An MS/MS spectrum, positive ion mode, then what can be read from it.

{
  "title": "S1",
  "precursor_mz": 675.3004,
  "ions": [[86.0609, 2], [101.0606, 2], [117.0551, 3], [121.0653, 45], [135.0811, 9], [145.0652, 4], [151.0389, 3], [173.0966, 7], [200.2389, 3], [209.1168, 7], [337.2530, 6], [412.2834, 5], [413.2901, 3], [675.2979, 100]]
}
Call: Fragments with one fitting formula: 117.0551 C5H9O3+, 86.0609 C4H8NO+. No confident formula. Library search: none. Retention time: 419 s.

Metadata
Organism or sample type: Fusarium fujikuroi
Acquired on: Q Exactive
Study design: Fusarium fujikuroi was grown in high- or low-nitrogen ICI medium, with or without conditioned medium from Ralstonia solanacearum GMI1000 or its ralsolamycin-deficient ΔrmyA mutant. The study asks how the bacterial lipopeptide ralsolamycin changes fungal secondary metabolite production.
Medium: low-nitrogen ICI medium (6 mM NH4NO3)
Material: culture extract
Treatment: conditioned medium of R. solanacearum GMI1000 (ralsolamycin producer)
Title: Fusarium
Repository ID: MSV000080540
